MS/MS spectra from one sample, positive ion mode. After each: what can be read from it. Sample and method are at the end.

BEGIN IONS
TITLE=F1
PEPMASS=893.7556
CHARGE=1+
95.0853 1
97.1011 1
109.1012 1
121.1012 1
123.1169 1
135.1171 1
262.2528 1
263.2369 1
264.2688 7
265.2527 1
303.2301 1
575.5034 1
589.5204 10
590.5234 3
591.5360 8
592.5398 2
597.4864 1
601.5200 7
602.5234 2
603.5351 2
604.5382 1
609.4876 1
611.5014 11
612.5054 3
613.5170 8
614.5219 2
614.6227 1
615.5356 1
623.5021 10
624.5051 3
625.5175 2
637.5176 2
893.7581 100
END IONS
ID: Likely formula C56H102O6 ([M+Na]+, ion C56H102NaO6+). Class: Glycerolipids. RT 28.0 min.
Fragment ions: 95.0853 C7H11+; 97.1011 C7H13+; 109.1012 C8H13+; 121.1012 C9H13+; 123.1169 C9H15+; 135.1171 C10H15+; 263.2369 C18H31O+; 265.2527 C18H33O+; 303.2301 C18H32NaO2+; 589.5204 C38H69O4+; 591.5360 C38H71O4+; 601.5200 C39H69O4+; 609.4876 C38H66NaO4+; 615.5356 C40H71O4+; 623.5021 C39H68NaO4+; 637.5176 C40H70NaO4+; 893.7581 C56H102NaO6+ (precursor)

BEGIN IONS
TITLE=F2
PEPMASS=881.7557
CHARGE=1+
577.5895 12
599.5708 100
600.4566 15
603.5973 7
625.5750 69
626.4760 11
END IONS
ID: The ion is C55H102NaO6+. This scan alone may not settle the call. RT 28.2 min.

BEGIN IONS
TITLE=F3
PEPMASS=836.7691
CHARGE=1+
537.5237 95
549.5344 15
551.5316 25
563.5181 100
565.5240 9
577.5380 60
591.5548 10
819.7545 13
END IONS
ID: The ion is C52H102NO6+. This scan alone may not settle the call. RT 28.0 min.

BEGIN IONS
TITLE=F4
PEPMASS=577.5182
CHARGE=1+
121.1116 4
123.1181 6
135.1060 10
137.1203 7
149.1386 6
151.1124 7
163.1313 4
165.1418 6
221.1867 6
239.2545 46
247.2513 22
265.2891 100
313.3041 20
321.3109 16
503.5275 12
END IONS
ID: Ion formula probably C37H69O4+. RT 28.2 min.

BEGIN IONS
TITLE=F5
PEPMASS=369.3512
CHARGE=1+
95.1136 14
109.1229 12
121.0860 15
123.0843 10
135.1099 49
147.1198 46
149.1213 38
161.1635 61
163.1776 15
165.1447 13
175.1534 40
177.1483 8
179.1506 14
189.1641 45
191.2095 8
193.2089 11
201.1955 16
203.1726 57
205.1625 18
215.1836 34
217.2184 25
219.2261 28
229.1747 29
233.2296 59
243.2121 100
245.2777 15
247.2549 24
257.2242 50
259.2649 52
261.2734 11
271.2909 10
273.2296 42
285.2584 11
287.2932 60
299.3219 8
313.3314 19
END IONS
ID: Ion formula probably C27H45+. Much of the strong signal is not assigned to this ion. RT 28.1 min.

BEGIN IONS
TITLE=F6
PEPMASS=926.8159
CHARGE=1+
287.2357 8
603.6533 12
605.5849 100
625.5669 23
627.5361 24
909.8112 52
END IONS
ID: Ion formula probably C59H108NO6+. This scan alone may not settle the call. RT 28.1 min.
Fragment ions: 287.2357 C20H31O+; 605.5849 C40H77O3+; 627.5361 C41H71O4+; 909.8112 C59H107NO5+•

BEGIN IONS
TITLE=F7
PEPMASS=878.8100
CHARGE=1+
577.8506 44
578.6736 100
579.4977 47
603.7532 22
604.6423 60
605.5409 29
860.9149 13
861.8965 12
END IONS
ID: Ion formula probably C55H106NO6+. The selected precursor is its M+2 isotope peak. RT 28.1 min.

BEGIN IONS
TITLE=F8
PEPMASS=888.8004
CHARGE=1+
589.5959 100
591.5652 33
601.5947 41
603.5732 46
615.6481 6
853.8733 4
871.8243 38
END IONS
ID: Ion formula probably C56H106NO6+. RT 27.9 min.

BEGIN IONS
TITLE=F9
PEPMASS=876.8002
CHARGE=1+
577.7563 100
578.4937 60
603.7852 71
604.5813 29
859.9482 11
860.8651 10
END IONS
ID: Ion formula probably C55H106NO6+. RT 28.1 min.

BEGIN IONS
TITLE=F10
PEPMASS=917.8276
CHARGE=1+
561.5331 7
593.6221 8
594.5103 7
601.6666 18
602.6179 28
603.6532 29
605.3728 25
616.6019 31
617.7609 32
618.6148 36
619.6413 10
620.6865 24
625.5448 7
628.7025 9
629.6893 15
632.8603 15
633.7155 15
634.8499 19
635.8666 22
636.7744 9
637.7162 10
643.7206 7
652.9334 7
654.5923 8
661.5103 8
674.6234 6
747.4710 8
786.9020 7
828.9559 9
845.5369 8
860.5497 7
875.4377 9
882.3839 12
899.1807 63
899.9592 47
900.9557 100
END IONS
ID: Ion formula probably C57H109N2O6+. This scan alone may not settle the call. RT 28.2 min.

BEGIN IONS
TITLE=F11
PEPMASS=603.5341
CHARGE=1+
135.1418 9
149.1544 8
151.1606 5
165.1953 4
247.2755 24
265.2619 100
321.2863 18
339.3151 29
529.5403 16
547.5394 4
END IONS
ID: Ion formula probably C39H71O4+. This scan alone may not settle the call. Much of the strong signal is not assigned to this ion. RT 28.2 min.

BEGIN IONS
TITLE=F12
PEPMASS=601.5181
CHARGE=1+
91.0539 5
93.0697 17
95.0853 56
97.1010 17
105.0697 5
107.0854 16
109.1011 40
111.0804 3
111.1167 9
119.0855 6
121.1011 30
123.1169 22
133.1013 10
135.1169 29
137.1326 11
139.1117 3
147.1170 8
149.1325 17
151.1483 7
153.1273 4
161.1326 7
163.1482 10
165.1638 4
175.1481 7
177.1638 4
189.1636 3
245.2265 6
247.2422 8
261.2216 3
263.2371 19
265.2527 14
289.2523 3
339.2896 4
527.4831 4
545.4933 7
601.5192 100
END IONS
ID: Ion formula probably C39H69O4+. RT 27.9 min.
Fragment ions: 91.0539 C7H7+; 93.0697 C7H9+; 95.0853 C7H11+; 97.1010 C7H13+; 105.0697 C8H9+; 107.0854 C8H11+; 109.1011 C8H13+; 111.0804 C7H11O+; 111.1167 C8H15+; 119.0855 C9H11+; 121.1011 C9H13+; 123.1169 C9H15+; 133.1013 C10H13+; 135.1169 C10H15+; 137.1326 C10H17+; 139.1117 C9H15O+; 147.1170 C11H15+; 149.1325 C11H17+; 151.1483 C11H19+; 153.1273 C10H17O+; 161.1326 C12H17+; 163.1482 C12H19+; 165.1638 C12H21+; 175.1481 C13H19+; 177.1638 C13H21+; 189.1636 C14H21+; 245.2265 C18H29+; 247.2422 C18H31+; 261.2216 C18H29O+; 263.2371 C18H31O+; 265.2527 C18H33O+; 289.2523 C20H33O+; 339.2896 C21H39O3+; 527.4831 C36H63O2+ (C3H6O2 lost); 545.4933 C36H65O3+ (C3H4O lost); 601.5192 C39H69O4+ (precursor)

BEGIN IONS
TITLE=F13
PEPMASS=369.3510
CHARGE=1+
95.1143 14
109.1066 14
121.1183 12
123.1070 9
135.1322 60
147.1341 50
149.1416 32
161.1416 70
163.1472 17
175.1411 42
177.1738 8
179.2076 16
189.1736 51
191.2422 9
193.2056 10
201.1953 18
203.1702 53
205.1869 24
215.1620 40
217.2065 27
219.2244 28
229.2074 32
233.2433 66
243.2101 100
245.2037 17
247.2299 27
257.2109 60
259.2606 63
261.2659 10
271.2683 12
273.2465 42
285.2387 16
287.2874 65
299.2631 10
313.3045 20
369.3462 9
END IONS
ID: Ion formula probably C27H45+. Much of the strong signal is not assigned to this ion. RT 27.9 min.

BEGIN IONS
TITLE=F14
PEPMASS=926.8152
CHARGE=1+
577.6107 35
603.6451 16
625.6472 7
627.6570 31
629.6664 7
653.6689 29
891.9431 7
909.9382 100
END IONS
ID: Ion formula probably C59H108NO6+. RT 28.0 min.

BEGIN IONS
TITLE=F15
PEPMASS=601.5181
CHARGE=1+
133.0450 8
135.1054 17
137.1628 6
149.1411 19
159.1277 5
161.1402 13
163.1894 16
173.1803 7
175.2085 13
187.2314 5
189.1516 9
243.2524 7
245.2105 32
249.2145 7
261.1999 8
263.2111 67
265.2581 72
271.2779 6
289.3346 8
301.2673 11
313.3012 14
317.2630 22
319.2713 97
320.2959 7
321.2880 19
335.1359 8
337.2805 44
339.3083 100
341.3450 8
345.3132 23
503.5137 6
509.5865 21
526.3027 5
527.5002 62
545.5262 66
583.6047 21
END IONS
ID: Ion formula probably C39H69O4+. Much of the strong signal is not assigned to this ion. RT 27.9 min.

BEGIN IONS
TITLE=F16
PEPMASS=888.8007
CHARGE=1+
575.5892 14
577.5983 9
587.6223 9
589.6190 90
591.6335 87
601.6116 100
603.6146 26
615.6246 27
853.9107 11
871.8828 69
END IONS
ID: The ion is C56H106NO6+. This scan alone may not settle the call. RT 28.1 min.

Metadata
Instrument: LTQ Velos ETD
Study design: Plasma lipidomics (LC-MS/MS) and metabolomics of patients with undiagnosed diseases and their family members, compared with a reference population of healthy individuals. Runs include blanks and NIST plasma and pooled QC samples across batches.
Run type: pooled QC
Method: LC-MS/MS lipidomics, positive mode
Dataset: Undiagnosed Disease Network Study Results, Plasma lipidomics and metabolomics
